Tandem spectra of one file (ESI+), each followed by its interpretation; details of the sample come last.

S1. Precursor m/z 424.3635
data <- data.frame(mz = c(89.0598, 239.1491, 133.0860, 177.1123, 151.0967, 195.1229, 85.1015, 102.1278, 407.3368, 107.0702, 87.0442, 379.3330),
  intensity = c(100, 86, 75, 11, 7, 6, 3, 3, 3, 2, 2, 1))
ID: [M+NH4]+ of C22H46O6; probably Laureth-5, CCCCCCCCCCCCOCCOCCOCCOCCOCCO or a near isomer. Class: Organooxygen compounds. tR 656 s.
Annotated peaks: 151.0967 C6H15O4+; 195.1229 C8H19O5+; 239.1491 C10H23O6+
Candidates for C22H46O6 [M+NH4]+, with the chance of each: Laureth-5, CCCCCCCCCCCCOCCOCCOCCOCCOCCO: 49%; CCCCCCCCCCC(C)OCCOCCOCCOCCOCCO: 17%; CCCCCCCCCC(CC)OCCOCCOCCOCCOCCO: 9%; CCCCCCCC(CCCC)OCCOCCOCCOCCOCCO: 4%; not listed: 21%

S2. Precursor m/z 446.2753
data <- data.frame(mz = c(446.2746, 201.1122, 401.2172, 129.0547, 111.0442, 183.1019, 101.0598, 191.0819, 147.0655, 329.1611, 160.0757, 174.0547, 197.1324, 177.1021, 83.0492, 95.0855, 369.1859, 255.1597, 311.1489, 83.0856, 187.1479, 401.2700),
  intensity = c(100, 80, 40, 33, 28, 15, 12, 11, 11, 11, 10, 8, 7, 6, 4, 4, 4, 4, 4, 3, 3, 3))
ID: Ion formula probably C22H40NO8+. tR 665 s.
Annotated peaks: 83.0492 C5H7O+; 95.0855 C7H11+; 101.0598 C5H9O2+; 111.0442 C6H7O2+; 160.0757 C10H10NO+; 174.0547 C10H8NO2+; 183.1019 C10H15O3+; 197.1324 C15H17+; 201.1122 C10H17O4+; 255.1597 C14H23O4+; 401.2172 C20H33O8+ loss of C2H7N; 446.2746 C22H40NO8+ (precursor)

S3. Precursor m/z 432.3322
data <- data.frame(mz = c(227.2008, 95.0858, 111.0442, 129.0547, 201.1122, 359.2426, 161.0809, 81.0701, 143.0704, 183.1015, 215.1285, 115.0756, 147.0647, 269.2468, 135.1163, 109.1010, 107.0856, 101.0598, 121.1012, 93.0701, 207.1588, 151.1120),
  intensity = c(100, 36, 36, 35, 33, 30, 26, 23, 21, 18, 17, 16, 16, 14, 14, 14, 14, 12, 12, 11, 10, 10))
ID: Ion formula probably C23H46NO6+. tR 667 s.
Annotated peaks: 81.0701 C6H9+; 93.0701 C7H9+; 95.0858 C7H11+; 101.0598 C5H9O2+; 107.0856 C8H11+; 109.1010 C8H13+; 111.0442 C6H7O2+; 115.0756 C6H11O2+; 121.1012 C9H13+; 135.1163 C10H15+; 143.0704 C7H11O3+; 151.1120 C10H15O+; 161.0809 C7H13O4+; 183.1015 C10H15O3+; 201.1122 C10H17O4+; 207.1588 C10H23O4+; 215.1285 C11H19O4+; 227.2008 C14H27O2+; 269.2468 C17H33O2+; 359.2426 C19H35O6+ loss of C4H11N

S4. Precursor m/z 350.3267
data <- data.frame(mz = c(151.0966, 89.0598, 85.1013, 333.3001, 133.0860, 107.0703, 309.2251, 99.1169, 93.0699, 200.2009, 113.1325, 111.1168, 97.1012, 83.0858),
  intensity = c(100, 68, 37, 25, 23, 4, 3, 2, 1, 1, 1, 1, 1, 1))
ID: Tentatively 2-[2-(2-tridecoxyethoxy)ethoxy]ethanol, CCCCCCCCCCCCCOCCOCCOCCO or a related isomer (C19H40O4, [M+NH4]+). Class: Organooxygen compounds. tR 659 s.
Annotated peaks: 85.1013 C6H13+; 151.0966 C6H15O4+; 333.3001 C19H41O4+ loss of NH3
Candidates for C19H40O4 [M+NH4]+, with the chance of each: 2-[2-(2-tridecoxyethoxy)ethoxy]ethanol, CCCCCCCCCCCCCOCCOCCOCCO: 57%; not listed: 43%

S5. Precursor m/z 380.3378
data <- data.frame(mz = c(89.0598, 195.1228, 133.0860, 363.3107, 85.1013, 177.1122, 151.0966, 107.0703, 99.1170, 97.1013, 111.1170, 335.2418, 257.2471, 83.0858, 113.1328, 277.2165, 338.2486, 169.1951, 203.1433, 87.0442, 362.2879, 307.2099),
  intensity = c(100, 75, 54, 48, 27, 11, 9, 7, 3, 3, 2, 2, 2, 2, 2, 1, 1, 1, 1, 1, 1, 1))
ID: Losses from the precursor: NH3 to 363.3107. Small ions: 151.0966 C6H15O4+, 133.0860 C6H13O3+, 107.0703 C4H11O3+, 89.0598 C4H9O2+, 85.1013 C6H13+. Often a marker: 133.0860 (polyethylene glycol unit), 89.0598 (polyethylene glycol unit); isomers are possible. tR 650 s.

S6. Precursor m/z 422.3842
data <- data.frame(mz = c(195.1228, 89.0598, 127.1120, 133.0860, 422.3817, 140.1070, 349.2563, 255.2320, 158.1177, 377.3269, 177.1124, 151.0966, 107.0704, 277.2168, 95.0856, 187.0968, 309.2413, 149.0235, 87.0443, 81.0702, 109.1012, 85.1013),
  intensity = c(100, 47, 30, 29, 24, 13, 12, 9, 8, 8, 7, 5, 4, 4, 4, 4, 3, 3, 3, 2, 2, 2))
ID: Tentatively 2-[2-[2-(2-pentadecoxyethoxy)ethoxy]ethoxy]ethanol, CCCCCCCCCCCCCCCOCCOCCOCCOCCO or a related isomer (C23H48O5, [M+NH4]+). tR 670 s.
Annotated peaks: 95.0856 C7H11+; 107.0704 C4H11O3+; 127.1120 C8H15O+; 151.0966 C6H15O4+; 158.1177 C8H16NO2+; 195.1228 C8H19O5+; 377.3269 C21H45O5+ loss of C2H7N; 422.3817 C23H52NO5+ (precursor)
Candidates for C23H48O5 [M+NH4]+, with the chance of each: 2-[2-[2-(2-pentadecoxyethoxy)ethoxy]ethoxy]ethanol, CCCCCCCCCCCCCCCOCCOCCOCCOCCO: 51%; CC(C)CCCC(C)CCCC(C)CCOCCOCCOCCOCCO: 5%; not listed: 44%

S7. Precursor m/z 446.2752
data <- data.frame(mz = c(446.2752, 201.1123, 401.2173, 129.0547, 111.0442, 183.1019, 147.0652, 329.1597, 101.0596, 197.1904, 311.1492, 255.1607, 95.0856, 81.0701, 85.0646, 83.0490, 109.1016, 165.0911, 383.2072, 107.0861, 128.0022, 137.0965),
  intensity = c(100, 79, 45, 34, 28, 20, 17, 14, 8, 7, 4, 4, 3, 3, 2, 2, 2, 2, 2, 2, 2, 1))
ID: Ion formula probably C22H40NO8+. tR 671 s.
Annotated peaks: 81.0701 C6H9+; 95.0856 C7H11+; 101.0596 C5H9O2+; 111.0442 C6H7O2+; 183.1019 C10H15O3+; 197.1904 C13H25O+; 201.1123 C10H17O4+; 329.1597 C16H25O7+; 401.2173 C20H33O8+ loss of C2H7N; 446.2752 C22H40NO8+ (precursor)

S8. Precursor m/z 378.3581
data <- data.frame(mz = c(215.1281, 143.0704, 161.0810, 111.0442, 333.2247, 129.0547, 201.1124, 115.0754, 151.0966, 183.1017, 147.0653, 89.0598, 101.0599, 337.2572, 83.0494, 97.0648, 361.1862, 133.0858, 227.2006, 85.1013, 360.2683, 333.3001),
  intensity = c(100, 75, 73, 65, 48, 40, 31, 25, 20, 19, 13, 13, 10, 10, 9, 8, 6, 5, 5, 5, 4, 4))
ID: Ion formula probably C21H48NO4+. tR 664 s.

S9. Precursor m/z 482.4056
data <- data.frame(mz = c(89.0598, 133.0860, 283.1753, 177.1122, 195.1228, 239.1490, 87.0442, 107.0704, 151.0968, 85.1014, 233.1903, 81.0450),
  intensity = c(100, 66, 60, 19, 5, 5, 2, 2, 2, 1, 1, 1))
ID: Likely formula C25H52O7 ([M+NH4]+, ion C25H56NO7+). Class: Organooxygen compounds. tR 668 s.
Annotated peaks: 195.1228 C8H19O5+; 239.1490 C10H23O6+; 283.1753 C12H27O7+
Candidates for C25H52O7 [M+NH4]+, with the chance of each: CCCCCCCCCCCCCOCCOCCOCCOCCOCCOCCO: 27%; CCCCCCCCCCCC(C)OCCOCCOCCOCCOCCOCCO (in silico): 8%; not listed: 65%

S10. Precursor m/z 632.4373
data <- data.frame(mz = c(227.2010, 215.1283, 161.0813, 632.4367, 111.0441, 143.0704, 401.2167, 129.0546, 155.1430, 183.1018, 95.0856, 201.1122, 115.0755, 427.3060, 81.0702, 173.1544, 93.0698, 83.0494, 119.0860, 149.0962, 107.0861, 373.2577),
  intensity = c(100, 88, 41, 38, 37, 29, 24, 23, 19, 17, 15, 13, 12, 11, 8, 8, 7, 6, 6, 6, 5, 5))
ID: Ion formula probably C33H62NO10+. tR 674 s.
Annotated peaks: 81.0702 C6H9+; 83.0494 C5H7O+; 93.0698 C7H9+; 95.0856 C7H11+; 107.0861 C8H11+; 111.0441 C6H7O2+; 115.0755 C6H11O2+; 119.0860 C9H11+; 143.0704 C7H11O3+; 149.0962 C10H13O+; 155.1430 C10H19O+; 161.0813 C7H13O4+; 173.1544 C10H21O2+; 183.1018 C10H15O3+; 201.1122 C10H17O4+; 215.1283 C11H19O4+; 227.2010 C14H27O2+; 373.2577 C20H37O6+; 401.2167 C20H33O8+; 427.3060 C24H43O6+; 632.4367 C33H62NO10+ (precursor)

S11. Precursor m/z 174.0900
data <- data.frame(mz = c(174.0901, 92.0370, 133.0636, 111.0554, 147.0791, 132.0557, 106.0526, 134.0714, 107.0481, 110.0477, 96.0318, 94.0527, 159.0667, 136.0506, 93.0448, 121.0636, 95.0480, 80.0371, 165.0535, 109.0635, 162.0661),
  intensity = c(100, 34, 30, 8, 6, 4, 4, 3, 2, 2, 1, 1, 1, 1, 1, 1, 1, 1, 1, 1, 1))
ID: Small ions: 134.0714 C7H8N3+, 132.0557 C7H6N3+. tR 676 s.

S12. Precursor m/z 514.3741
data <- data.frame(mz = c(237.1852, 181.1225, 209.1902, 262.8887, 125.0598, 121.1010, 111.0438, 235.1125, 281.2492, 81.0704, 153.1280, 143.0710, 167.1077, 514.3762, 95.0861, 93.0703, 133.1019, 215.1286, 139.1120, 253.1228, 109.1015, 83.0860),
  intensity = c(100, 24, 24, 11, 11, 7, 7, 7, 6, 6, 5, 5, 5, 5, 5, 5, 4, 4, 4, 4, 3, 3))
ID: Ion formula probably C28H52NO7+. tR 664 s.
Annotated peaks: 81.0704 C6H9+; 93.0703 C7H9+; 95.0861 C7H11+; 111.0438 C6H7O2+; 121.1010 C9H13+; 125.0598 C7H9O2+; 133.1019 C10H13+; 143.0710 C7H11O3+; 153.1280 C10H17O+; 167.1077 C10H15O2+; 181.1225 C11H17O2+; 209.1902 C14H25O+; 235.1125 C17H15O+; 237.1852 C15H25O2+; 514.3762 C28H52NO7+ (precursor)

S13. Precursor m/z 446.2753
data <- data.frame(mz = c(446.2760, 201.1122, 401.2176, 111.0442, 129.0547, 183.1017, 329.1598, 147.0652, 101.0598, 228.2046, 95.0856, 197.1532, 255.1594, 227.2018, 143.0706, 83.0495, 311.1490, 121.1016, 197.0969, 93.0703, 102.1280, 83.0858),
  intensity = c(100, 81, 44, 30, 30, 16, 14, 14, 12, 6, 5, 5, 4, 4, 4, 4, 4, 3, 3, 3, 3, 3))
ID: Ion formula probably C22H40NO8+. tR 653 s.
Annotated peaks: 83.0495 C5H7O+; 95.0856 C7H11+; 101.0598 C5H9O2+; 111.0442 C6H7O2+; 121.1016 C9H13+; 143.0706 C7H11O3+; 183.1017 C10H15O3+; 197.1532 C12H21O2+; 201.1122 C10H17O4+; 255.1594 C14H23O4+; 329.1598 C16H25O7+; 401.2176 C20H33O8+ loss of C2H7N; 446.2760 C22H40NO8+ (precursor)

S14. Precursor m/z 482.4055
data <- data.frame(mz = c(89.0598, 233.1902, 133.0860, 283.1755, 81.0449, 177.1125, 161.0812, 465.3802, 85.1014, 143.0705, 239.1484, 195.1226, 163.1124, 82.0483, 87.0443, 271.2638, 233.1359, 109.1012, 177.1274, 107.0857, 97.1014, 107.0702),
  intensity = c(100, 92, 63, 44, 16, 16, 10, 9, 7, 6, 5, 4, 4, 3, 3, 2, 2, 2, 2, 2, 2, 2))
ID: Ion formula probably C25H56NO7+. tR 673 s.
Annotated peaks: 85.1014 C6H13+; 143.0705 C7H11O3+; 161.0812 C7H13O4+; 195.1226 C8H19O5+; 233.1902 C16H25O+; 239.1484 C10H23O6+; 283.1755 C12H27O7+; 465.3802 C25H53O7+ loss of NH3

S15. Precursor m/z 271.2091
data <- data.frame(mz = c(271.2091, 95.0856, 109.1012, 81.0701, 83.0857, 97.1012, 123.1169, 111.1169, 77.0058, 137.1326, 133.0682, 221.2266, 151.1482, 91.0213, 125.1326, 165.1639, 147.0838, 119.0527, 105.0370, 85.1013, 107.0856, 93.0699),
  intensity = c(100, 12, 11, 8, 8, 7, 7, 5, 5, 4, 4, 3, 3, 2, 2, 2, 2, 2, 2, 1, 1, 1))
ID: Likely formula C16H30OS ([M+H]+, ion C16H31OS+). tR 631 s.
Annotated peaks: 77.0058 C2H5OS+; 81.0701 C6H9+; 83.0857 C6H11+; 85.1013 C6H13+; 91.0213 C3H7OS+; 93.0699 C7H9+; 95.0856 C7H11+; 97.1012 C7H13+; 105.0370 C4H9OS+; 107.0856 C8H11+; 109.1012 C8H13+; 111.1169 C8H15+; 119.0527 C5H11OS+; 123.1169 C9H15+; 125.1326 C9H17+; 133.0682 C6H13OS+; 137.1326 C10H17+; 151.1482 C11H19+; 165.1639 C12H21+; 221.2266 C16H29+ loss of H2OS; 271.2091 C16H31OS+ (precursor)

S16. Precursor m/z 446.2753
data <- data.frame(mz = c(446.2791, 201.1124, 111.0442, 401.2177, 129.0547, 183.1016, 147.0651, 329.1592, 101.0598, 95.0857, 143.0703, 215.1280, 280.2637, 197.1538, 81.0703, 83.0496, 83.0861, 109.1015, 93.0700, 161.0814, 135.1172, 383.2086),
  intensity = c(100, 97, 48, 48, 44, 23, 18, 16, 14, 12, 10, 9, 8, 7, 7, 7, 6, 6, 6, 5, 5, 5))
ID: Ion formula probably C22H40NO8+. tR 641 s.
Annotated peaks: 81.0703 C6H9+; 83.0496 C5H7O+; 83.0861 C6H11+; 93.0700 C7H9+; 95.0857 C7H11+; 101.0598 C5H9O2+; 109.1015 C8H13+; 111.0442 C6H7O2+; 135.1172 C10H15+; 143.0703 C7H11O3+; 161.0814 C7H13O4+; 183.1016 C10H15O3+; 197.1538 C12H21O2+; 201.1124 C10H17O4+; 215.1280 C11H19O4+; 280.2637 C18H34NO+; 329.1592 C16H25O7+; 401.2177 C20H33O8+ loss of C2H7N; 446.2791 C22H40NO8+ (precursor)

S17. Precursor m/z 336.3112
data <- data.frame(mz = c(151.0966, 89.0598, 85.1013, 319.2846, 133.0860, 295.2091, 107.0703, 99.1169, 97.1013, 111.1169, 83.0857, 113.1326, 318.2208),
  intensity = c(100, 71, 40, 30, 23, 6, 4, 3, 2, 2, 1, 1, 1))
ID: [M+NH4]+ of C18H38O4; probably Triethylene Glycol Monododecyl Ether, CCCCCCCCCCCCOCCOCCOCCO or a near isomer. Class: Organooxygen compounds. tR 646 s.
Annotated peaks: 85.1013 C6H13+; 107.0703 C4H11O3+; 151.0966 C6H15O4+; 319.2846 C18H39O4+ loss of NH3
Candidates for C18H38O4 [M+NH4]+, with the chance of each: Triethylene Glycol Monododecyl Ether, CCCCCCCCCCCCOCCOCCOCCO: 72%; 2-[2-[2-(10-methylundecoxy)ethoxy]ethoxy]ethanol, CC(C)CCCCCCCCCOCCOCCOCCO: 6%; 2-[2-[2-(3-methylundecoxy)ethoxy]ethoxy]ethanol, CCCCCCCCC(C)CCOCCOCCOCCO: 5%; 2-[2-[2-(9-methylundecoxy)ethoxy]ethoxy]ethanol, CCC(C)CCCCCCCCOCCOCCOCCO: 4%; 2-[2-[2-(5-methylundecoxy)ethoxy]ethoxy]ethanol, CCCCCCC(C)CCCCOCCOCCOCCO: 3%; not listed: 10%

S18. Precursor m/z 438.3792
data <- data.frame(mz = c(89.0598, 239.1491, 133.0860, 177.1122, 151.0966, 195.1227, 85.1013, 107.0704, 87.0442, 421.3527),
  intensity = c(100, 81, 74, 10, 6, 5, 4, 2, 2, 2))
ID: Likely formula C23H48O6 ([M+NH4]+, ion C23H52NO6+). Class: Organooxygen compounds. tR 669 s.
Annotated peaks: 151.0966 C6H15O4+; 195.1227 C8H19O5+; 239.1491 C10H23O6+
Candidates for C23H48O6 [M+NH4]+, with the chance of each: 2-[2-[2-[2-(2-tridecoxyethoxy)ethoxy]ethoxy]ethoxy]ethanol, CCCCCCCCCCCCCOCCOCCOCCOCCOCCO: 20%; CCCCCCCCCCCC(C)OCCOCCOCCOCCOCCO (in silico): 11%; not listed: 69%

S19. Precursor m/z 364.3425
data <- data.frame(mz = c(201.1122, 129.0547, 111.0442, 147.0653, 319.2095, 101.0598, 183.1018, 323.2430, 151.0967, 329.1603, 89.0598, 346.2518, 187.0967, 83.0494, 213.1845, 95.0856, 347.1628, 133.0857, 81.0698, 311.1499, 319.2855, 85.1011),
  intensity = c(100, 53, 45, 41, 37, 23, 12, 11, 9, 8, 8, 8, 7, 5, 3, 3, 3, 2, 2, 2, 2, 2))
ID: Ion formula probably C20H46NO4+. tR 652 s.

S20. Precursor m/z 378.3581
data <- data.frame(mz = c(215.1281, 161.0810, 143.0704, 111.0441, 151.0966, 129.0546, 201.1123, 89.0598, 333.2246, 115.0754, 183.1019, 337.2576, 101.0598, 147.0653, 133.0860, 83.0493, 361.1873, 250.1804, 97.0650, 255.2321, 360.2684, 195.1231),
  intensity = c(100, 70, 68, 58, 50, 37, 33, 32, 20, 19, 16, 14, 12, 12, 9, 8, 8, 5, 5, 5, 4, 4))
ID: Ion formula probably C21H48NO4+. tR 670 s.

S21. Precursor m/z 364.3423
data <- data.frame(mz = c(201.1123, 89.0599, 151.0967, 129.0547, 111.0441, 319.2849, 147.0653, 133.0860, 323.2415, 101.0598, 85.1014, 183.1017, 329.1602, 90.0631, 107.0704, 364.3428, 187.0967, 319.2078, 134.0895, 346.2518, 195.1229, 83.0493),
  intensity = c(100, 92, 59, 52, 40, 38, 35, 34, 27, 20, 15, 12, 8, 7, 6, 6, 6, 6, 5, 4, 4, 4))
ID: Ion formula probably C20H46NO4+. tR 660 s.

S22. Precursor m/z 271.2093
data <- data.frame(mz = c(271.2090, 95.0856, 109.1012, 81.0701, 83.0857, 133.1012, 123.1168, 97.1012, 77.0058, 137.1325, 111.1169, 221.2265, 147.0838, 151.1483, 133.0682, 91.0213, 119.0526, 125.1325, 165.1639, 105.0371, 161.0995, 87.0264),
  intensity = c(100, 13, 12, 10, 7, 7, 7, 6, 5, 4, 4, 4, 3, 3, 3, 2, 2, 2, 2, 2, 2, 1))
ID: Likely formula C16H30OS ([M+H]+, ion C16H31OS+). tR 638 s.
Annotated peaks: 77.0058 C2H5OS+; 81.0701 C6H9+; 83.0857 C6H11+; 87.0264 C4H7S+; 91.0213 C3H7OS+; 95.0856 C7H11+; 97.1012 C7H13+; 105.0371 C4H9OS+; 109.1012 C8H13+; 111.1169 C8H15+; 119.0526 C5H11OS+; 123.1168 C9H15+; 125.1325 C9H17+; 133.0682 C6H13OS+; 133.1012 C10H13+; 137.1325 C10H17+; 151.1483 C11H19+; 161.0995 C8H17OS+; 165.1639 C12H21+; 221.2265 C16H29+ loss of H2OS; 271.2090 C16H31OS+ (precursor)

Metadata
Source given for the study: environmental samples
Instrument: Q Exactive
Study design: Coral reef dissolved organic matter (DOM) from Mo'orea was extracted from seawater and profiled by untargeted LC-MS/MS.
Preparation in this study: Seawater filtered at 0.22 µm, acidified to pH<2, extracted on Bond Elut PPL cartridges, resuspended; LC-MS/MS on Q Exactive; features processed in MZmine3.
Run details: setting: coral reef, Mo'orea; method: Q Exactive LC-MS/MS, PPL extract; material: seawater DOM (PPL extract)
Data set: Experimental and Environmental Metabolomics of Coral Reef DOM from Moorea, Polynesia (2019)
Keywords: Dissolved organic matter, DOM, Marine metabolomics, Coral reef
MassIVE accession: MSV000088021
